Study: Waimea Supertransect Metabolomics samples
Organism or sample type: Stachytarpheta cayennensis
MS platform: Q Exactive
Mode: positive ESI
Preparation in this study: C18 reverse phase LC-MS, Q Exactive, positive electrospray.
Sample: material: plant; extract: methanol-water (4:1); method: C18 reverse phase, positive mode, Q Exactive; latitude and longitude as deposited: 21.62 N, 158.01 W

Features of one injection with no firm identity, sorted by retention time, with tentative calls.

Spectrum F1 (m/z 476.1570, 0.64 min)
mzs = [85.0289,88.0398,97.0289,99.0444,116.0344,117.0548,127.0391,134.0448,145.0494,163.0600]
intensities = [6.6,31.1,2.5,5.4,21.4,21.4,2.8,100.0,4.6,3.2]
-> By mass alone: 117.0548 C5H9O3+, 116.0344 C4H6NO3+, 99.0444 C5H7O2+, 88.0398 C3H6NO2+, 85.0289 C4H5O2+.

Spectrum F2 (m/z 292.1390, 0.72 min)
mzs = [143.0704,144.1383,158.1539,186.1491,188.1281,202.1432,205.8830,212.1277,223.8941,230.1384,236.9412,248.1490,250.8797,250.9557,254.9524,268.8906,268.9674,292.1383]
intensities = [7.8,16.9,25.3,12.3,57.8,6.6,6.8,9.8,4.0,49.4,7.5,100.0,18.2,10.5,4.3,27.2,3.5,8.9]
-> Neutral losses: CO2 to 248.1490. Ranked ion formulas (unconfirmed): C12H22NO7+ 0.77. Under C12H22NO7+: peaks explained: 248.1490 C11H22NO5+, 230.1384 C11H20NO4+, 212.1277 C11H18NO3+, 202.1432 C10H20NO3+, 188.1281 C9H18NO3+, 186.1491 C10H20NO2+, 158.1539 C9H20NO+, 143.0704 C7H11O3+.

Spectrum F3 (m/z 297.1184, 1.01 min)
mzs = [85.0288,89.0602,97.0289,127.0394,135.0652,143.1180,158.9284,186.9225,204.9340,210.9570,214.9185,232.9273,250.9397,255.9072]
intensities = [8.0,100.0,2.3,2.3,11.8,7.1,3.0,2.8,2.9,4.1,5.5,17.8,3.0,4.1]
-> C11H21O9+; most likely C11H20O9 as [M+H]+. No structure assigned.
Fragment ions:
  85.0288 = C4H5O2+
  89.0602 = C4H9O2+
  135.0652 = C5H11O4+

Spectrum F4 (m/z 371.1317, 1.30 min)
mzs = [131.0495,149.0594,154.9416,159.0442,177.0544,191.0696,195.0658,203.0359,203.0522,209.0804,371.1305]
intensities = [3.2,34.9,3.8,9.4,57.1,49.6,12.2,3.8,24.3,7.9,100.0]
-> C15H24NaO9+; most likely C15H24O9 as [M+Na]+. No structure assigned. A better scan would help confirm this.
Chance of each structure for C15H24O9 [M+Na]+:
  Ajugol, CC1(O)CC(O)C2C=COC(OC3OC(CO)C(O)C(O)C3O)C21 0.21
  OCC1=CCC2(O)CCOC(OC3OC(CO)C(O)C(O)C3O)C12 0.03
  not listed 0.76
Fragment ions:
  131.0495 = C9H7O+
  149.0594 = C9H9O2+
  159.0442 = C10H7O2+
  177.0544 = C10H9O3+
  191.0696 = C11H11O3+
  195.0658 = C10H11O4+
  203.0522 = C6H12NaO6+
  209.0804 = C11H13O4+
  371.1305 = C15H24NaO9+ precursor

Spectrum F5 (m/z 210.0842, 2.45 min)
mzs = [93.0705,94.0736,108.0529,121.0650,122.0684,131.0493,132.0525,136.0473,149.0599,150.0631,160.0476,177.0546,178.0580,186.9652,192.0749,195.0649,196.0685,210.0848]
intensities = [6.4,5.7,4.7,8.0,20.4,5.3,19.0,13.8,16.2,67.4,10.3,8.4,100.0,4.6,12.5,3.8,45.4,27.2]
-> Ion formula C11H13O4+; adduct and structure open. What was isolated is the M+1 isotope of that ion.

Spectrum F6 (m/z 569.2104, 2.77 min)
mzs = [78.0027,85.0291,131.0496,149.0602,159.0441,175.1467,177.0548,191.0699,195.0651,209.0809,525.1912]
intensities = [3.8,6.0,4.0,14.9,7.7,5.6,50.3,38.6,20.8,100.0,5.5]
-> Ranked ion formulas (unconfirmed): C27H34N2NaO10+ 0.13.

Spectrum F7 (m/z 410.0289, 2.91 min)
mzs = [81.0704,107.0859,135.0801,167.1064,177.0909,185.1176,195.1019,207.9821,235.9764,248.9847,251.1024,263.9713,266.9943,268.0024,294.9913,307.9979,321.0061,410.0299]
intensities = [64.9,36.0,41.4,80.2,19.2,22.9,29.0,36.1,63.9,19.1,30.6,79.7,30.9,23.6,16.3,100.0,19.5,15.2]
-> Neutral losses: C6H10O4 to 263.9713. By mass alone: 135.0801 C9H11O+, 107.0859 C8H11+.

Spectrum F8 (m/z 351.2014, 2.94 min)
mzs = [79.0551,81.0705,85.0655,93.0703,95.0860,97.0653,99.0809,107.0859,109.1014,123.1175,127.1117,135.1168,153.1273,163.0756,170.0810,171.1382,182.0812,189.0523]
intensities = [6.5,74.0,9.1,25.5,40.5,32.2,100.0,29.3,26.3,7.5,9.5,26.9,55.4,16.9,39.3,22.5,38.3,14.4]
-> Best ion formula, uncertain: C16H31O8+.
Fragment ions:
  79.0551 = C6H7+
  81.0705 = C6H9+
  85.0655 = C5H9O+
  93.0703 = C7H9+
  95.0860 = C7H11+
  97.0653 = C6H9O+
  99.0809 = C6H11O+
  107.0859 = C8H11+
  109.1014 = C8H13+
  123.1175 = C9H15+
  127.1117 = C8H15O+
  135.1168 = C10H15+
  153.1273 = C10H17O+
  163.0756 = C10H11O2+
  171.1382 = C10H19O2+

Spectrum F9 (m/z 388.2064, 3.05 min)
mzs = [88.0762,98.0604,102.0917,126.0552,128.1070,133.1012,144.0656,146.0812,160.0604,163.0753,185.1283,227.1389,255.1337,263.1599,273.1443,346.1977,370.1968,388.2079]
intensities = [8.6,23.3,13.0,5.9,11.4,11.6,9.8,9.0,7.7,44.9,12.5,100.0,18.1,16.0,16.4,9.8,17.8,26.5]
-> Neutral losses: H2O to 370.1968, C8H13NO5 to 185.1283. Ranked ion formulas (unconfirmed): C17H30N3O7+ 0.77. Top candidate: [M+H]+ of C17H29N3O7. Under C17H30N3O7+: fragment formulas: 370.1968 C17H28N3O6+, 346.1977 C15H28N3O6+, 273.1443 C12H21N2O5+, 263.1599 C11H23N2O5+, 255.1337 C12H19N2O4+, 227.1389 C11H19N2O3+, 185.1283 C9H17N2O2+, 163.0753 C10H11O2+, 160.0604 C6H10NO4+, 146.0812 C6H12NO3+, 144.0656 C6H10NO3+, 133.1012 C10H13+, 128.1070 C7H14NO+, 126.0552 C6H8NO2+, 102.0917 C5H12NO+, 98.0604 C5H8NO+, 88.0762 C4H10NO+.

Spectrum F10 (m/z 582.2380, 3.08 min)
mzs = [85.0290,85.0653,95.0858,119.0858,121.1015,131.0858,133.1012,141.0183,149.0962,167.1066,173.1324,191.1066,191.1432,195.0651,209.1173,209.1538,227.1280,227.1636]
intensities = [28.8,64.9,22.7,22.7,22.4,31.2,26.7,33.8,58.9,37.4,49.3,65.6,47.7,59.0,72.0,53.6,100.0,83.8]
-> Best ion formula, uncertain: C22H41NNaO15+. Another ion of the same compound would help confirm this.
Fragment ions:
  85.0290 = C4H5O2+
  85.0653 = C5H9O+
  95.0858 = C7H11+
  119.0858 = C9H11+
  121.1015 = C9H13+
  131.0858 = C10H11+
  133.1012 = C10H13+
  141.0183 = C6H5O4+
  149.0962 = C10H13O+
  167.1066 = C10H15O2+
  173.1324 = C13H17+
  191.1066 = C12H15O2+
  191.1432 = C13H19O+
  195.0651 = C10H11O4+
  209.1173 = C12H17O3+
  209.1538 = C13H21O2+
  227.1280 = C12H19O4+
  227.1636 = C13H23O3+

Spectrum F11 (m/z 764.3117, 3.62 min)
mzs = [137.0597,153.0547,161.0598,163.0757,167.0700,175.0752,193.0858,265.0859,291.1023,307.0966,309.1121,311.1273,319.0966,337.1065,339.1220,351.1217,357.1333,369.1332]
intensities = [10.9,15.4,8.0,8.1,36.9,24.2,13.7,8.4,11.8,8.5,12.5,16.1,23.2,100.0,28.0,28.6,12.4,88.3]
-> C37H50NO16+; most likely C37H46O16 as [M+NH4]+. No structure assigned.
Fragment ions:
  137.0597 = C8H9O2+
  153.0547 = C8H9O3+
  161.0598 = C10H9O2+
  163.0757 = C10H11O2+
  167.0700 = C9H11O3+
  175.0752 = C11H11O2+
  193.0858 = C11H13O3+
  265.0859 = C17H13O3+
  291.1023 = C19H15O3+
  307.0966 = C19H15O4+
  309.1121 = C19H17O4+
  311.1273 = C19H19O4+
  319.0966 = C20H15O4+
  337.1065 = C20H17O5+
  339.1220 = C20H19O5+
  357.1333 = C20H21O6+
  369.1332 = C21H21O6+

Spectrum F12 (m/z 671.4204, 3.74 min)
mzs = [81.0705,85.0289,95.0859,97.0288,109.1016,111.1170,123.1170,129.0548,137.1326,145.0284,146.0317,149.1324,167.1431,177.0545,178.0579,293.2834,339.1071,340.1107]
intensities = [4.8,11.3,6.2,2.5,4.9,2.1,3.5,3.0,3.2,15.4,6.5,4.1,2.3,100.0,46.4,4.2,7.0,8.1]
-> Ion formula C32H63O14+; adduct and structure open. A better scan would help confirm this.
Fragment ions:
  81.0705 = C6H9+
  85.0289 = C4H5O2+
  95.0859 = C7H11+
  109.1016 = C8H13+
  145.0284 = C9H5O2+
  149.1324 = C11H17+
  177.0545 = C10H9O3+
  293.2834 = C20H37O+
  339.1071 = C16H19O8+

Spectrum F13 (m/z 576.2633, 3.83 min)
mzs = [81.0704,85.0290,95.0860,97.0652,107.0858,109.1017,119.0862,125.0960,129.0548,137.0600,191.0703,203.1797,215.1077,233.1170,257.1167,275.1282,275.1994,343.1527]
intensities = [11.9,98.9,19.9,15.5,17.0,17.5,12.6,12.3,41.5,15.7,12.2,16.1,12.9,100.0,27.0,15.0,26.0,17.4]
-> C26H42NO13+; most likely C26H38O13 as [M+NH4]+. No structure assigned. A better scan would help confirm this.
Fragment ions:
  81.0704 = C6H9+
  85.0290 = C4H5O2+
  95.0860 = C7H11+
  97.0652 = C6H9O+
  107.0858 = C8H11+
  109.1017 = C8H13+
  119.0862 = C9H11+
  125.0960 = C8H13O+
  129.0548 = C6H9O3+
  137.0600 = C8H9O2+
  191.0703 = C11H11O3+
  203.1797 = C15H23+
  215.1077 = C14H15O2+
  233.1170 = C14H17O3+
  257.1167 = C16H17O3+
  275.1282 = C16H19O4+

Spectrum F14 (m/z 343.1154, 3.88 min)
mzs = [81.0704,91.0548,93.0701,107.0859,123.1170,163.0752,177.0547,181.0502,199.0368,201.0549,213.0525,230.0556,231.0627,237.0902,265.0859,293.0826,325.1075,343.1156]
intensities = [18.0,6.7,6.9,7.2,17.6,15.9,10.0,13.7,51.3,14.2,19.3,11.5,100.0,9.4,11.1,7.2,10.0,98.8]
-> Best ion formula, uncertain: C17H20NaO6+.
Fragment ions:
  81.0704 = C6H9+
  91.0548 = C7H7+
  93.0701 = C7H9+
  107.0859 = C8H11+
  123.1170 = C9H15+
  163.0752 = C10H11O2+
  177.0547 = C10H9O3+
  181.0502 = C9H9O4+
  199.0368 = C10H8NaO3+
  201.0549 = C12H9O3+
  213.0525 = C11H10NaO3+
  230.0556 = C11H11NaO4+•
  231.0627 = C11H12NaO4+
  237.0902 = C16H13O2+
  265.0859 = C17H13O3+ (H7NaO3 lost)
  343.1156 = C17H20NaO6+ precursor

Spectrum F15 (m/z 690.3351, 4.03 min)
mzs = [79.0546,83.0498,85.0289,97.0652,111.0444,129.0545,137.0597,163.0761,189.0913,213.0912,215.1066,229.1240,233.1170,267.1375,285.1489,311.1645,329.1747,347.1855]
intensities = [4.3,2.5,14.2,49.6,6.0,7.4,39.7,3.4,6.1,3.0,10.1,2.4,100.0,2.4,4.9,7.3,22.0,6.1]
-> By mass alone: 137.0597 C8H9O2+, 129.0545 C6H9O3+, 111.0444 C6H7O2+, 97.0652 C6H9O+.

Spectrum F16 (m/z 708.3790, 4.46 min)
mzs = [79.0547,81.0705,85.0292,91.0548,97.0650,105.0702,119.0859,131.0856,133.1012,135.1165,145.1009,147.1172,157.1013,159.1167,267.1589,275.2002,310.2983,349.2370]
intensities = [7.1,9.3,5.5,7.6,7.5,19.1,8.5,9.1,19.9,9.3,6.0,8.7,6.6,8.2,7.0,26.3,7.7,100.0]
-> C33H58NO15+; most likely C33H54O15 as [M+NH4]+. No structure assigned.
Chance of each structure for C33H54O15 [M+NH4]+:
  CCC=CCC1C(=O)C=CC1CCCCCCCC(=O)OC(CO)COC1OC(COC2OC(CO)C(O)C(O)C2O)C(O)C(O)C1O 0.05
  CCC=CCC1C(=O)C=CC1CCCCCCCC(=O)OCC(O)COC1OC(COC2OC(CO)C(O)C(O)C2O)C(O)C(O)C1O (in silico) 0.05
  not listed 0.90
Fragment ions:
  79.0547 = C6H7+
  81.0705 = C6H9+
  85.0292 = C4H5O2+
  91.0548 = C7H7+
  97.0650 = C6H9O+
  105.0702 = C8H9+
  119.0859 = C9H11+
  131.0856 = C10H11+
  133.1012 = C10H13+
  135.1165 = C10H15+
  145.1009 = C11H13+
  147.1172 = C11H15+
  157.1013 = C12H13+
  159.1167 = C12H15+
  267.1589 = C15H23O4+
  275.2002 = C18H27O2+
  349.2370 = C21H33O4+

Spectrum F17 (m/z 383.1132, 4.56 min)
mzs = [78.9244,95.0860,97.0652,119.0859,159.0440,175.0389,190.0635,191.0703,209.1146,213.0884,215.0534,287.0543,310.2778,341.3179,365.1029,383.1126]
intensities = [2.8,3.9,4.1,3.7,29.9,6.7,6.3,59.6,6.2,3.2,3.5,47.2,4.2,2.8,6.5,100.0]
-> Neutral losses: H2O to 365.1029. By mass alone: 119.0859 C9H11+, 97.0652 C6H9O+, 95.0860 C7H11+.

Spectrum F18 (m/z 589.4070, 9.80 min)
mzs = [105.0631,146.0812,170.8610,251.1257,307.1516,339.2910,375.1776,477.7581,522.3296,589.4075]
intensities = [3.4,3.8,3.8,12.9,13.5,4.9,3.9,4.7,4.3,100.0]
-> Best ion formula, uncertain: C30H62KO8+. Another ion of the same compound would help confirm this.
